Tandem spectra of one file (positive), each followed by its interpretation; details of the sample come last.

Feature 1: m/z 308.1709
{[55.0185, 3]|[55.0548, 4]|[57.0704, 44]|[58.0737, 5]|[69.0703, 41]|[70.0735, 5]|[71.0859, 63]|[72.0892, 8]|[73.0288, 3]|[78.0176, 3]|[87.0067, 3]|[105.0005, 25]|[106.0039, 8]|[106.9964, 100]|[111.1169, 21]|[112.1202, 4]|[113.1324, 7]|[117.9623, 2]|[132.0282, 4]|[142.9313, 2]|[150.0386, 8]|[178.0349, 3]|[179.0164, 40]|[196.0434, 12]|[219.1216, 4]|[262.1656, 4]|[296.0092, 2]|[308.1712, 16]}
Ion formula probably C14H28NO4S+. The selected precursor is its M+2 isotope peak. Confidence 0.76. Retention 7.7 min.

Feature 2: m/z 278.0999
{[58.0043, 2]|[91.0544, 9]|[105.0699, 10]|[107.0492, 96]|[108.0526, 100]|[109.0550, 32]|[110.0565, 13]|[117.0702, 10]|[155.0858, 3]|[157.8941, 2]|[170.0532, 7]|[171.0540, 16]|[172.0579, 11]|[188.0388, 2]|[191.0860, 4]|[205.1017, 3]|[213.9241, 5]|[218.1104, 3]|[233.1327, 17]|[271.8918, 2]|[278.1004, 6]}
Low-mass fragments fit 117.0702 C9H9+, 105.0699 C8H9+, 91.0544 C7H7+. Retention 7.8 min.

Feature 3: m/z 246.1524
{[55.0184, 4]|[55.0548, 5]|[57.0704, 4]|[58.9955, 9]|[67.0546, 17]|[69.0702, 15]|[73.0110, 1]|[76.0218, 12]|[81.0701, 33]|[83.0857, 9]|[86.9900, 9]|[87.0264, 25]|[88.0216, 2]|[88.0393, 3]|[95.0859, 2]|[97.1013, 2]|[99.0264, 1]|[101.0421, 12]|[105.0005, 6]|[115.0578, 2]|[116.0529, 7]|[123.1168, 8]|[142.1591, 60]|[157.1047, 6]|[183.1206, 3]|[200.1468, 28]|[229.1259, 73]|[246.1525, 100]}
[M+H]+ of C12H23NO2S, probably 2-octyl-1,3-thiazolidine-4-carboxylic acid, CCCCCCCCC1NC(C(=O)O)CS1. Confidence 0.70. Retention 7.8 min.
Annotated peaks: 246.1525 C12H24NO2S+ precursor; 229.1259 C12H21O2S+; 200.1468 C11H22NS+; 183.1206 C11H19S+; 157.1047 C9H17S+; 142.1591 C9H20N+; 123.1168 C9H15+; 116.0529 C5H10NS+; 105.0005 C3H5O2S+; 101.0421 C5H9S+; 87.0264 C4H7S+; 86.9900 C3H3OS+; 83.0857 C6H11+; 81.0701 C6H9+; 76.0218 C2H6NS+; 69.0702 C5H9+; 67.0546 C5H7+; 58.9955 C2H3S+; 57.0704 C4H9+; 55.0548 C4H7+; 55.0184 C3H3O+
Candidates for C12H23NO2S [M+H]+, with the chance of each: 2-octyl-1,3-thiazolidine-4-carboxylic acid, CCCCCCCCC1NC(C(=O)O)CS1 0.70; other 0.30

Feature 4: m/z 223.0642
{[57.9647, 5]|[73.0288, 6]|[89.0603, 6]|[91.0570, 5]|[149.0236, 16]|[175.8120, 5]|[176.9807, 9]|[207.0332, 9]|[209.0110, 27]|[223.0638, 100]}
Low-mass fragments fit 89.0603 C4H9O2+, 73.0288 C3H5O2+. Often a marker: 89.0603 (polyethylene glycol unit); isomers are possible. Retention 8.4 min.

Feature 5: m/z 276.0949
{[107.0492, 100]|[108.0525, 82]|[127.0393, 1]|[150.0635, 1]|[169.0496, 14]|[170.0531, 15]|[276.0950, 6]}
[M+H]+ of C15H14O5, probably phloretin, O=C(CCc1ccc(O)cc1)c1c(O)cc(O)cc1O. The selected precursor is its M+1 isotope peak. Confidence 0.87. Retention 7.8 min.

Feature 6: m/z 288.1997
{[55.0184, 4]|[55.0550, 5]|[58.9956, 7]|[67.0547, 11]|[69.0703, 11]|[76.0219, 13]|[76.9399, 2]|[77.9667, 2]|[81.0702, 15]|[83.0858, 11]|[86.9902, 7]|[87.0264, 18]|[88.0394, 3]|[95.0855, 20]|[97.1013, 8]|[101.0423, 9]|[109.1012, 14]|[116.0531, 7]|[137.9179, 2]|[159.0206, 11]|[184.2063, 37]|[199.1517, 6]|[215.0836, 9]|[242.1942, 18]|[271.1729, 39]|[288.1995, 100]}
[M+H]+ of C15H29NO2S; a weak lead is 2-undecyl-1,3-thiazolidine-4-carboxylic Acid, CCCCCCCCCCCC1NC(C(=O)O)CS1 or something close to it. Class: Carboxylic acids and derivatives. Confidence 0.58. Retention 10.2 min.
Annotated peaks: 288.1995 C15H30NO2S+ precursor; 271.1729 C15H27O2S+; 242.1942 C14H28NS+; 199.1517 C12H23S+; 184.2063 C12H26N+; 116.0531 C5H10NS+; 109.1012 C8H13+; 101.0423 C5H9S+; 97.1013 C7H13+; 95.0855 C7H11+; 88.0394 C3H6NO2+; 87.0264 C4H7S+; 86.9902 C3H3OS+; 83.0858 C6H11+; 81.0702 C6H9+; 76.0219 C2H6NS+; 69.0703 C5H9+; 67.0547 C5H7+; 58.9956 C2H3S+; 55.0550 C4H7+; 55.0184 C3H3O+
Candidates for C15H29NO2S [M+H]+, with the chance of each: 2-undecyl-1,3-thiazolidine-4-carboxylic Acid, CCCCCCCCCCCC1NC(C(=O)O)CS1 0.58; 2-undecan-2-yl-1,3-thiazolidine-4-carboxylic acid, CCCCCCCCCC(C)C1NC(C(=O)O)CS1 0.10; other 0.32

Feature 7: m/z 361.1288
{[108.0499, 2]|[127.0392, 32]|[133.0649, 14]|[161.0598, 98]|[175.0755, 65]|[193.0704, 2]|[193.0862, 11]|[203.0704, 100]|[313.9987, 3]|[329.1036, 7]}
Ion C19H21O7+, likely [M+H]+ of C19H20O7; structure open. Confidence 0.79. Retention 8.7 min.
Annotated peaks: 329.1036 C18H17O6+; 203.0704 C12H11O3+; 193.0862 C11H13O3+; 175.0755 C11H11O2+; 161.0598 C10H9O2+; 133.0649 C9H9O+; 127.0392 C6H7O3+

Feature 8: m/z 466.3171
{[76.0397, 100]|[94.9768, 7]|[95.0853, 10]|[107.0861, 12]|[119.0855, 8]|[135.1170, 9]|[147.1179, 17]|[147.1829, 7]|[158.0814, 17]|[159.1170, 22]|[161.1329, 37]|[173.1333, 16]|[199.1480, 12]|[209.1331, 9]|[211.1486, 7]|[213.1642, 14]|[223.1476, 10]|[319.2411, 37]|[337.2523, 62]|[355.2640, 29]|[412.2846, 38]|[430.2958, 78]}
[M+H]+ of C26H43NO6; best candidate, uncertain: glycohyocholic acid, CC(CCC(=O)NCC(=O)O)C1CCC2C3C(O)C(O)C4CC(O)CCC4(C)C3CCC12C. Class: Steroids and steroid derivatives. Confidence 0.68. Retention 8.2 min.
Annotated peaks: 430.2958 C26H40NO4+; 412.2846 C26H38NO3+; 355.2640 C24H35O2+; 337.2523 C24H33O+; 319.2411 C24H31+; 223.1476 C17H19+; 213.1642 C16H21+; 211.1486 C16H19+; 209.1331 C16H17+; 199.1480 C15H19+; 173.1333 C13H17+; 161.1329 C12H17+; 159.1170 C12H15+; 158.0814 C7H12NO3+; 147.1179 C11H15+; 135.1170 C10H15+; 119.0855 C9H11+; 107.0861 C8H11+; 95.0853 C7H11+; 76.0397 C2H6NO2+
Candidates for C26H43NO6 [M+H]+, with the chance of each: glycohyocholic acid, CC(CCC(=O)NCC(=O)O)C1CCC2C3C(O)C(O)C4CC(O)CCC4(C)C3CCC12C 0.68; other 0.32

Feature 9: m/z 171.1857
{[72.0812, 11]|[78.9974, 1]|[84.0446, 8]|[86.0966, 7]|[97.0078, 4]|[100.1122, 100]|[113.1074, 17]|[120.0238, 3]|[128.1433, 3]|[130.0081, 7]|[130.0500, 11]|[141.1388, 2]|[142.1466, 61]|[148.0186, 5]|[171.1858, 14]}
Ion C10H23N2+, likely [M+H]+ of C10H22N2; structure open. Confidence 0.86. Retention 9.3 min.
Annotated peaks: 171.1858 C10H23N2+ precursor; 113.1074 C6H13N2+; 100.1122 C6H14N+; 86.0966 C5H12N+; 72.0812 C4H10N+
Candidates for C10H22N2 [M+H]+, with the chance of each: N,N,N',N'-tetraethylethene-1,2-diamine, CCN(C=CN(CC)CC)CC 0.17; other 0.83

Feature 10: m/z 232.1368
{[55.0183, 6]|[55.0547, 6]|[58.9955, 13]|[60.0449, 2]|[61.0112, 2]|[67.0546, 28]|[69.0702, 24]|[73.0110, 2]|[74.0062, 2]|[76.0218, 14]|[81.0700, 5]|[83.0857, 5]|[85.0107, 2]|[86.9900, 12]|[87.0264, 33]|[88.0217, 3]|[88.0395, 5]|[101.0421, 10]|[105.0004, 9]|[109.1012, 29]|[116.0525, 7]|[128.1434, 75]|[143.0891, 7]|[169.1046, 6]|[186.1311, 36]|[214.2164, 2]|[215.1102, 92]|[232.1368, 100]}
[M+H]+ of C11H21NO2S, probably 2-heptyl-1,3-thiazolidine-4-carboxylic acid, CCCCCCCC1NC(C(=O)O)CS1. Class: Carboxylic acids and derivatives. Confidence 0.71. Retention 7.0 min.
Annotated peaks: 232.1368 C11H22NO2S+ precursor; 215.1102 C11H19O2S+; 186.1311 C10H20NS+; 169.1046 C10H17S+; 143.0891 C8H15S+; 128.1434 C8H18N+; 116.0525 C5H10NS+; 109.1012 C8H13+; 105.0004 C3H5O2S+; 101.0421 C5H9S+; 88.0395 C3H6NO2+; 87.0264 C4H7S+; 86.9900 C3H3OS+; 83.0857 C6H11+; 81.0700 C6H9+; 76.0218 C2H6NS+; 69.0702 C5H9+; 67.0546 C5H7+; 58.9955 C2H3S+; 55.0547 C4H7+; 55.0183 C3H3O+
Candidates for C11H21NO2S [M+H]+, with the chance of each: 2-heptyl-1,3-thiazolidine-4-carboxylic acid, CCCCCCCC1NC(C(=O)O)CS1 0.71; 2-heptan-3-yl-1,3-thiazolidine-4-carboxylic acid, CCCCC(CC)C1NC(C(=O)O)CS1 0.03; other 0.26

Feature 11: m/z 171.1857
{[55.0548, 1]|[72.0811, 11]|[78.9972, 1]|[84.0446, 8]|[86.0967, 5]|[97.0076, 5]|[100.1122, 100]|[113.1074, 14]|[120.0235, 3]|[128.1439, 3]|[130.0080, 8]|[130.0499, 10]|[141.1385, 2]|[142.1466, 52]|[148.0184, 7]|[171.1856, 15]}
Ion C10H23N2+, likely [M+H]+ of C10H22N2; structure open. Confidence 0.85. Retention 8.5 min.
Annotated peaks: 171.1856 C10H23N2+ precursor; 113.1074 C6H13N2+; 100.1122 C6H14N+; 86.0967 C5H12N+; 72.0811 C4H10N+
Candidates for C10H22N2 [M+H]+, with the chance of each: N,N,N',N'-tetraethylethene-1,2-diamine, CCN(C=CN(CC)CC)CC 0.17; other 0.83

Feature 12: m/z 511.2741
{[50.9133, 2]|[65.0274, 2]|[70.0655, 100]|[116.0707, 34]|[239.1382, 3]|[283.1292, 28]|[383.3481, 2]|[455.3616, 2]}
Ion C24H39N4O8+, likely [M+H]+ of C24H38N4O8; structure open. This scan alone may not settle the call. Confidence 0.70. Retention 7.3 min.
Annotated peaks: 283.1292 C13H19N2O5+; 116.0707 C5H10NO2+; 70.0655 C4H8N+

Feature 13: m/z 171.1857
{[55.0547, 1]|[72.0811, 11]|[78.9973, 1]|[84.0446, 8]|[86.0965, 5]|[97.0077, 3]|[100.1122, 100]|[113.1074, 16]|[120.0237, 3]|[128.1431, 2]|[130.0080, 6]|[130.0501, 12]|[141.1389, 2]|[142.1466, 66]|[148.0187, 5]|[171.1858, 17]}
Ion C10H23N2+, likely [M+H]+ of C10H22N2; structure open. Confidence 0.86. Retention 10.0 min.
Annotated peaks: 171.1858 C10H23N2+ precursor; 113.1074 C6H13N2+; 100.1122 C6H14N+; 86.0965 C5H12N+; 72.0811 C4H10N+
Candidates for C10H22N2 [M+H]+, with the chance of each: N,N,N',N'-tetraethylethene-1,2-diamine, CCN(C=CN(CC)CC)CC 0.17; other 0.83

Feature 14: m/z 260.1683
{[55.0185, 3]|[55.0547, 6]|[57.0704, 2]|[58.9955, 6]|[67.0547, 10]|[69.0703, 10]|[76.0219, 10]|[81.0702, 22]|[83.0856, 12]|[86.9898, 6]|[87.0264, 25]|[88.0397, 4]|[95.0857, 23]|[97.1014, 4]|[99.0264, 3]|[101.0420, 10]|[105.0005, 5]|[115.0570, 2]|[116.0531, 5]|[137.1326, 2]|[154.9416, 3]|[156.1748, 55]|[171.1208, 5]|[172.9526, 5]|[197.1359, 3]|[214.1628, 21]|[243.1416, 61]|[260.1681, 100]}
[M+H]+ of C13H25NO2S; best candidate, uncertain: 2-nonyl-1,3-thiazolidine-4-carboxylic acid, CCCCCCCCCC1NC(C(=O)O)CS1. Class: Carboxylic acids and derivatives. Confidence 0.58. Retention 8.7 min.
Annotated peaks: 260.1681 C13H26NO2S+ precursor; 243.1416 C13H23O2S+; 214.1628 C12H24NS+; 197.1359 C12H21S+; 171.1208 C10H19S+; 156.1748 C10H22N+; 116.0531 C5H10NS+; 105.0005 C3H5O2S+; 101.0420 C5H9S+; 99.0264 C5H7S+; 97.1014 C7H13+; 95.0857 C7H11+; 88.0397 C3H6NO2+; 87.0264 C4H7S+; 86.9898 C3H3OS+; 83.0856 C6H11+; 81.0702 C6H9+; 76.0219 C2H6NS+; 69.0703 C5H9+; 67.0547 C5H7+; 58.9955 C2H3S+; 55.0547 C4H7+; 55.0185 C3H3O+
Candidates for C13H25NO2S [M+H]+, with the chance of each: 2-nonyl-1,3-thiazolidine-4-carboxylic acid, CCCCCCCCCC1NC(C(=O)O)CS1 0.58; other 0.42

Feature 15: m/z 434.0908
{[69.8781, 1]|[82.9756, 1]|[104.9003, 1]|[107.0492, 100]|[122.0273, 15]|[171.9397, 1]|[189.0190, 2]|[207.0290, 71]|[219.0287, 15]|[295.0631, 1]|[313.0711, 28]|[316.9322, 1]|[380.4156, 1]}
Ion C20H20NO8S+, likely [M+H]+ of C20H19NO8S; structure open. Confidence 0.72. Retention 7.2 min.
Annotated peaks: 313.0711 C17H13O6+; 219.0287 C11H7O5+; 207.0290 C10H7O5+; 122.0273 C3H8NO2S+; 107.0492 C7H7O+

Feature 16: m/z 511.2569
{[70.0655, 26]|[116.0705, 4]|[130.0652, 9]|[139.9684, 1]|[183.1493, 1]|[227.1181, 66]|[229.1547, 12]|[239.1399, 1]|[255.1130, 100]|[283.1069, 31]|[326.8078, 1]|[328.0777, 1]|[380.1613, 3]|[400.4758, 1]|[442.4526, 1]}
Ion C27H35N4O6+, likely [M+H]+ of C27H34N4O6; structure open. This scan alone may not settle the call. Confidence 0.70. Retention 7.5 min.
Annotated peaks: 283.1069 C16H15N2O3+; 255.1130 C15H15N2O2+; 229.1547 C11H21N2O3+; 227.1181 C14H15N2O+; 130.0652 C9H8N+; 116.0705 C5H10NO2+; 70.0655 C4H8N+

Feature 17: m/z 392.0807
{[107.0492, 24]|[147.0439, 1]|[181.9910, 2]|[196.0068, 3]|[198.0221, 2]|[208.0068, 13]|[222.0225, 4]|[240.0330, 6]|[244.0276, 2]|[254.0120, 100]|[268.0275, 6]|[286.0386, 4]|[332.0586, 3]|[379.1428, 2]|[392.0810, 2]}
Ion formula probably C18H18NO7S+. Confidence 0.52. Retention 8.0 min.
Annotated peaks: 392.0810 C18H18NO7S+ precursor; 286.0386 C11H12NO6S+; 268.0275 C11H10NO5S+; 254.0120 C10H8NO5S+; 240.0330 C10H10NO4S+; 208.0068 C9H6NO3S+; 107.0492 C7H7O+

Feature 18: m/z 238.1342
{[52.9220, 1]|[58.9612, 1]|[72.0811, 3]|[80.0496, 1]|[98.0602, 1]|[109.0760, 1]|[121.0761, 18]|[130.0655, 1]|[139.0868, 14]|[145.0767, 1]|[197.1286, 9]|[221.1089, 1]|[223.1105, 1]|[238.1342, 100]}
Ion C15H16N3+, likely [M+H]+ of C15H15N3; structure open. Retention 7.9 min.

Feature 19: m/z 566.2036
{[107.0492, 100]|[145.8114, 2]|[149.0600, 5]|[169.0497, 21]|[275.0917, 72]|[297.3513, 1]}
[2M+NH4]+ of C15H14O5; best candidate, uncertain: phloretin, O=C(CCc1ccc(O)cc1)c1c(O)cc(O)cc1O. Another ion of the same compound would help confirm this. Confidence 0.61. Retention 7.8 min.
Annotated peaks: 275.0917 C15H15O5+; 169.0497 C8H9O4+; 149.0600 C9H9O2+; 107.0492 C7H7O+

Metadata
Organism: Bacteroides thetaiotaomicron
Mass spectrometer: Q Exactive
Preparation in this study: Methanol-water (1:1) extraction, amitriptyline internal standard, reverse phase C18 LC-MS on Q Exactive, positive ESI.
Medium: diluted BHI
Material: culture supernatant
Setting: anaerobic
Treatment: phloretin
Method: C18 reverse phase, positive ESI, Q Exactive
Extract: methanol-water (1:1)
Time: 12 h
Strain: VPI-5482
Dose: 50 uL
Project: Bacteroides thetaiotaomicron
Repository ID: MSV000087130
